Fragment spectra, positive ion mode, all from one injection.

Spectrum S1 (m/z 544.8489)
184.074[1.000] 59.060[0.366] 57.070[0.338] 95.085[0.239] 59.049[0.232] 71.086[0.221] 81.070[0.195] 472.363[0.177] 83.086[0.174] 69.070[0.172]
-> Small ions: 95.085 C7H11+, 83.086 C6H11+, 81.070 C6H9+, 71.086 C5H11+, 69.070 C5H9+, 59.060 C2H7N2+, 59.049 C3H7O+, 57.070 C4H9+. Retention 987 s.

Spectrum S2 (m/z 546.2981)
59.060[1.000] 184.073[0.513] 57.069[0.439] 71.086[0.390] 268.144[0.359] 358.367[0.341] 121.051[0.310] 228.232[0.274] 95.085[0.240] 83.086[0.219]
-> Small ions: 121.051 C5H5N4+, 95.085 C7H11+, 83.086 C6H11+, 71.086 C5H11+, 59.060 C2H7N2+, 57.069 C4H9+. Retention 987 s.

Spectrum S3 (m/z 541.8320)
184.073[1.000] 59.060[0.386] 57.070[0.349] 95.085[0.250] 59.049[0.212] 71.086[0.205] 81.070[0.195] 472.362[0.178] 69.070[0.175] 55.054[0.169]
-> Small ions: 95.085 C7H11+, 81.070 C6H9+, 71.086 C5H11+, 69.070 C5H9+, 59.060 C2H7N2+, 59.049 C3H7O+, 57.070 C4H9+, 55.054 C4H7+. Retention 987 s.

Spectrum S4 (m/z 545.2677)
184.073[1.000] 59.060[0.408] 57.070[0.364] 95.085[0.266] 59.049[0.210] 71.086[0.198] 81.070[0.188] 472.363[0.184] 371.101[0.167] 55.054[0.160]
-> Candidate ion formulas, none certain: C29H41N2O6S+ (score 0.23, explains 75%). Small ions: 95.085 C7H11+, 81.070 C6H9+, 71.086 C5H11+, 59.060 C2H7N2+, 59.049 C3H7O+, 57.070 C4H9+, 55.054 C4H7+. Retention 989 s.

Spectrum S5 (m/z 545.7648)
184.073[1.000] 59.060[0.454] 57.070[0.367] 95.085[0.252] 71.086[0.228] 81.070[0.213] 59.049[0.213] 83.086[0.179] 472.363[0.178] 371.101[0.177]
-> Small ions: 95.085 C7H11+, 83.086 C6H11+, 81.070 C6H9+, 71.086 C5H11+, 59.060 C2H7N2+, 59.049 C3H7O+, 57.070 C4H9+. Retention 990 s.

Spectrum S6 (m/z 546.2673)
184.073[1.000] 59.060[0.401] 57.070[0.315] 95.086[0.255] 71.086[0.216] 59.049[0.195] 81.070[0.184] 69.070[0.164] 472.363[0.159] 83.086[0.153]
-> Small ions: 95.086 C7H11+, 83.086 C6H11+, 81.070 C6H9+, 71.086 C5H11+, 69.070 C5H9+, 59.060 C2H7N2+, 59.049 C3H7O+, 57.070 C4H9+. Retention 991 s.

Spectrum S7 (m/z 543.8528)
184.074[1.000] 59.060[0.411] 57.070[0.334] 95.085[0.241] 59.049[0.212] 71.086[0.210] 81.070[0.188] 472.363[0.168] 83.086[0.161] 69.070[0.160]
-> Small ions: 95.085 C7H11+, 83.086 C6H11+, 81.070 C6H9+, 71.086 C5H11+, 69.070 C5H9+, 59.060 C2H7N2+, 59.049 C3H7O+, 57.070 C4H9+. Retention 992 s.

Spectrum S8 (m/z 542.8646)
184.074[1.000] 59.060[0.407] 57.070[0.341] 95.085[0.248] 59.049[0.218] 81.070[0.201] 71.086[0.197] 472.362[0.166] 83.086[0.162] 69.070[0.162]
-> Small ions: 95.085 C7H11+, 83.086 C6H11+, 81.070 C6H9+, 71.086 C5H11+, 69.070 C5H9+, 59.060 C2H7N2+, 59.049 C3H7O+, 57.070 C4H9+. Retention 993 s.

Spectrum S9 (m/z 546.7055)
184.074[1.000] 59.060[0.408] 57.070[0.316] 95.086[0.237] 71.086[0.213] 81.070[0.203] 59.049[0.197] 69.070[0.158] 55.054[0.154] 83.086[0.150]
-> Small ions: 95.086 C7H11+, 83.086 C6H11+, 81.070 C6H9+, 71.086 C5H11+, 69.070 C5H9+, 59.060 C2H7N2+, 59.049 C3H7O+, 57.070 C4H9+, 55.054 C4H7+. Retention 996 s.

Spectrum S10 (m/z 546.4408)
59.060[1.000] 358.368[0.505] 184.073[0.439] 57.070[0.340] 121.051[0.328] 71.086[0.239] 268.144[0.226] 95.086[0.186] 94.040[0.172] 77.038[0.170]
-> Small ions: 121.051 C5H5N4+, 95.086 C7H11+, 94.040 C4H4N3+, 77.038 C6H5+, 71.086 C5H11+, 59.060 C2H7N2+, 57.070 C4H9+. Retention 996 s.

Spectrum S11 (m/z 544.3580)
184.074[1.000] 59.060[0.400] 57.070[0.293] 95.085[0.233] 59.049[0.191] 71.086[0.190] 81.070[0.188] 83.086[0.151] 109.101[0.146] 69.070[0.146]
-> Small ions: 109.101 C8H13+, 95.085 C7H11+, 83.086 C6H11+, 81.070 C6H9+, 71.086 C5H11+, 69.070 C5H9+, 59.060 C2H7N2+, 59.049 C3H7O+, 57.070 C4H9+. Retention 997 s.

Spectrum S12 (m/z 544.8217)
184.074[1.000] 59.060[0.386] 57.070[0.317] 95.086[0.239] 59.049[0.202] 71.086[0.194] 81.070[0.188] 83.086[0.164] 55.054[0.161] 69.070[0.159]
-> Small ions: 95.086 C7H11+, 83.086 C6H11+, 81.070 C6H9+, 71.086 C5H11+, 69.070 C5H9+, 59.060 C2H7N2+, 59.049 C3H7O+, 57.070 C4H9+, 55.054 C4H7+. Retention 999 s.

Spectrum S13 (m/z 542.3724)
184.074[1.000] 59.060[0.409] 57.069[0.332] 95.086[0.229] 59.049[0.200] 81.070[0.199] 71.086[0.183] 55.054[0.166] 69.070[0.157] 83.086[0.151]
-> Small ions: 95.086 C7H11+, 83.086 C6H11+, 81.070 C6H9+, 71.086 C5H11+, 69.070 C5H9+, 59.060 C2H7N2+, 59.049 C3H7O+, 57.069 C4H9+, 55.054 C4H7+. Retention 1000 s.

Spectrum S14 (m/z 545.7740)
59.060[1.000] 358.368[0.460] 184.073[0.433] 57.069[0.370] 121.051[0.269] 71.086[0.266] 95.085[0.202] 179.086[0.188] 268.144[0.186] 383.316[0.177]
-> Small ions: 121.051 C5H5N4+, 95.085 C7H11+, 71.086 C5H11+, 59.060 C2H7N2+. Retention 1003 s.

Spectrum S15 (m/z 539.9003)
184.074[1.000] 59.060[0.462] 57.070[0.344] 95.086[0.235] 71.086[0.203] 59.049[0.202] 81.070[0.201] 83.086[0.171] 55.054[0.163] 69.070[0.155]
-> Small ions: 95.086 C7H11+, 83.086 C6H11+, 81.070 C6H9+, 71.086 C5H11+, 69.070 C5H9+, 59.060 C2H7N2+, 59.049 C3H7O+, 57.070 C4H9+, 55.054 C4H7+. Retention 1003 s.

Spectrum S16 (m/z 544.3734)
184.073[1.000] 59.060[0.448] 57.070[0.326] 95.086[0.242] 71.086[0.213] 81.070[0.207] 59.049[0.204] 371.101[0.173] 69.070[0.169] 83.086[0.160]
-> Candidate ion formulas, none certain: C31H50N3O5+ (score 0.11, explains 91%). Small ions: 95.086 C7H11+, 83.086 C6H11+, 81.070 C6H9+, 71.086 C5H11+, 69.070 C5H9+, 59.060 C2H7N2+, 59.049 C3H7O+, 57.070 C4H9+. Retention 1004 s.

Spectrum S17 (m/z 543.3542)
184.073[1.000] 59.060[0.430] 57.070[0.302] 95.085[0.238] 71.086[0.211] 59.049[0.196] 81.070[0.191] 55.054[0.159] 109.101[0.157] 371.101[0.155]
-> Small ions: 109.101 C8H13+, 95.085 C7H11+, 81.070 C6H9+, 71.086 C5H11+, 59.060 C2H7N2+, 59.049 C3H7O+, 57.070 C4H9+, 55.054 C4H7+. Retention 1004 s.

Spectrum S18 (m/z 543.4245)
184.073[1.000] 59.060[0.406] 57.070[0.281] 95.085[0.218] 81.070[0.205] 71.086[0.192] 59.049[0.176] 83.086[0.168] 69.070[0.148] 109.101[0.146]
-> Small ions: 109.101 C8H13+, 95.085 C7H11+, 83.086 C6H11+, 81.070 C6H9+, 71.086 C5H11+, 69.070 C5H9+, 59.060 C2H7N2+, 59.049 C3H7O+, 57.070 C4H9+. Retention 1007 s.

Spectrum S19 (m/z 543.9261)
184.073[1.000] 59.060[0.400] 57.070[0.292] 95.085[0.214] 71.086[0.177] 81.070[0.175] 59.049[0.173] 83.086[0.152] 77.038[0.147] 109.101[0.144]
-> Small ions: 109.101 C8H13+, 95.085 C7H11+, 83.086 C6H11+, 81.070 C6H9+, 77.038 C6H5+, 71.086 C5H11+, 59.060 C2H7N2+, 59.049 C3H7O+, 57.070 C4H9+. Retention 1009 s.

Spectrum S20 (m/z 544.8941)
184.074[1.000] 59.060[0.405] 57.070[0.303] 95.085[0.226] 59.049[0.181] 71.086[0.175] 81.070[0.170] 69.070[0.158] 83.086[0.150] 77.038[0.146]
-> Small ions: 95.085 C7H11+, 83.086 C6H11+, 81.070 C6H9+, 77.038 C6H5+, 71.086 C5H11+, 69.070 C5H9+, 59.060 C2H7N2+, 59.049 C3H7O+, 57.070 C4H9+. Retention 1010 s.

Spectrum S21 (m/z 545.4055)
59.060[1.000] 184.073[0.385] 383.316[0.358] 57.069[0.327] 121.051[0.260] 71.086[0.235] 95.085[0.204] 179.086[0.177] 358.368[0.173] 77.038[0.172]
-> Small ions: 121.051 C5H5N4+, 95.085 C7H11+, 77.038 C6H5+, 71.086 C5H11+, 59.060 C2H7N2+. Retention 1012 s.

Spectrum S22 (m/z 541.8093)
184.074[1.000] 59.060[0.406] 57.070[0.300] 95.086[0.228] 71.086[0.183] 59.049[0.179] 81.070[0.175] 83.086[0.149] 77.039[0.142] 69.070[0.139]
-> Small ions: 95.086 C7H11+, 83.086 C6H11+, 81.070 C6H9+, 77.039 C6H5+, 71.086 C5H11+, 69.070 C5H9+, 59.060 C2H7N2+, 59.049 C3H7O+, 57.070 C4H9+. Retention 1012 s.

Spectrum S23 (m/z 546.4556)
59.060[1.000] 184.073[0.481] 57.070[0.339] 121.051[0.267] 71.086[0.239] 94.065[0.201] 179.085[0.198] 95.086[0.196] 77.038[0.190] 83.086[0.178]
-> Small ions: 121.051 C5H5N4+, 95.086 C7H11+, 94.065 C6H8N+, 83.086 C6H11+, 77.038 C6H5+, 71.086 C5H11+, 59.060 C2H7N2+, 57.070 C4H9+. Retention 1014 s.

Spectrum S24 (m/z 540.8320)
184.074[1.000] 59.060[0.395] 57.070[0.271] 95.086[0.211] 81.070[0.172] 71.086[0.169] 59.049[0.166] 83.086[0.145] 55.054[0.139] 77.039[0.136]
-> Small ions: 95.086 C7H11+, 83.086 C6H11+, 81.070 C6H9+, 77.039 C6H5+, 71.086 C5H11+, 59.060 C2H7N2+, 59.049 C3H7O+, 57.070 C4H9+, 55.054 C4H7+. Retention 1015 s.

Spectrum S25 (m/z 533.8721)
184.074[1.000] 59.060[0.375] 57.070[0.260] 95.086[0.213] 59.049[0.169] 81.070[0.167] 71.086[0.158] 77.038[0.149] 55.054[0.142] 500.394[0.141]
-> Small ions: 95.086 C7H11+, 81.070 C6H9+, 77.038 C6H5+, 71.086 C5H11+, 59.060 C2H7N2+, 59.049 C3H7O+, 57.070 C4H9+, 55.054 C4H7+. Retention 1016 s.

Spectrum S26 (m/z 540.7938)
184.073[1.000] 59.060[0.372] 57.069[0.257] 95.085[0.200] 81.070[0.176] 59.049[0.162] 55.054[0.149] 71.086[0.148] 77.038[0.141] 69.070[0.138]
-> Small ions: 95.085 C7H11+, 81.070 C6H9+, 77.038 C6H5+, 71.086 C5H11+, 69.070 C5H9+, 59.060 C2H7N2+, 59.049 C3H7O+, 57.069 C4H9+, 55.054 C4H7+. Retention 1017 s.

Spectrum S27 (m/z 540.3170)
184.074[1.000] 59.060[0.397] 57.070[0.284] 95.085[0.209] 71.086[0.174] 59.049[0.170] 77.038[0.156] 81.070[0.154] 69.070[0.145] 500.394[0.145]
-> Small ions: 95.085 C7H11+, 81.070 C6H9+, 77.038 C6H5+, 71.086 C5H11+, 69.070 C5H9+, 59.060 C2H7N2+, 59.049 C3H7O+, 57.070 C4H9+. Retention 1018 s.

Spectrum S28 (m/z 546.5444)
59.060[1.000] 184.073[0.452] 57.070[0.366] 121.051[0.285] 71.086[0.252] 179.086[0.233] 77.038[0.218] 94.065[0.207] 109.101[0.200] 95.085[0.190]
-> Small ions: 121.051 C5H5N4+, 109.101 C8H13+, 95.085 C7H11+, 94.065 C6H8N+, 77.038 C6H5+, 71.086 C5H11+, 59.060 C2H7N2+, 57.070 C4H9+. Retention 1019 s.

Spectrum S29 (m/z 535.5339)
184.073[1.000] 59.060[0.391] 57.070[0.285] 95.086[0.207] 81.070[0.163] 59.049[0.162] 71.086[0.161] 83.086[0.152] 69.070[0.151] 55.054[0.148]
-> Small ions: 95.086 C7H11+, 83.086 C6H11+, 81.070 C6H9+, 71.086 C5H11+, 69.070 C5H9+, 59.060 C2H7N2+, 59.049 C3H7O+, 57.070 C4H9+, 55.054 C4H7+. Retention 1019 s.

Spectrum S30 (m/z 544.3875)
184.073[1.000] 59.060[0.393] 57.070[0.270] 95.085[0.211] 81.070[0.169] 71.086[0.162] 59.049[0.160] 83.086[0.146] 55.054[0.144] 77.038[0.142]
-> Small ions: 95.085 C7H11+, 83.086 C6H11+, 81.070 C6H9+, 77.038 C6H5+, 71.086 C5H11+, 59.060 C2H7N2+, 59.049 C3H7O+, 57.070 C4H9+, 55.054 C4H7+. Retention 1020 s.

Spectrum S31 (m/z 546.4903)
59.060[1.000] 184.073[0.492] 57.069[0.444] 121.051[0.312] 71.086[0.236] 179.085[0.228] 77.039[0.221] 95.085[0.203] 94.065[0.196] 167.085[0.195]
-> Small ions: 121.051 C5H5N4+, 95.085 C7H11+, 94.065 C6H8N+, 77.039 C6H5+, 71.086 C5H11+, 59.060 C2H7N2+, 57.069 C4H9+. Retention 1022 s.

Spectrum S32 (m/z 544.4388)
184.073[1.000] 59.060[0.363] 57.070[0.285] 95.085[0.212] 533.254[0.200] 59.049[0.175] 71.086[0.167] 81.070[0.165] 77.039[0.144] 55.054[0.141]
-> Small ions: 95.085 C7H11+, 81.070 C6H9+, 77.039 C6H5+, 71.086 C5H11+, 59.060 C2H7N2+, 59.049 C3H7O+, 57.070 C4H9+, 55.054 C4H7+. Retention 1023 s.

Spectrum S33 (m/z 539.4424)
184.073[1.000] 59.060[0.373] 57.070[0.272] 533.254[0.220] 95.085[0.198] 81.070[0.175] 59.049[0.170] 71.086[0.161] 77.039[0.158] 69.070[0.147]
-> Small ions: 95.085 C7H11+, 81.070 C6H9+, 77.039 C6H5+, 71.086 C5H11+, 69.070 C5H9+, 59.060 C2H7N2+, 59.049 C3H7O+, 57.070 C4H9+. Retention 1024 s.

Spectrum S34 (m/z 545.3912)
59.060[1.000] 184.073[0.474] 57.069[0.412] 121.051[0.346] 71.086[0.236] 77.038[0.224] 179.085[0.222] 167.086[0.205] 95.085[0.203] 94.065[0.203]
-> Small ions: 121.051 C5H5N4+, 95.085 C7H11+, 94.065 C6H8N+, 77.038 C6H5+, 71.086 C5H11+, 59.060 C2H7N2+, 57.069 C4H9+. Retention 1024 s.

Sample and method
Species named by the depositors: Water
This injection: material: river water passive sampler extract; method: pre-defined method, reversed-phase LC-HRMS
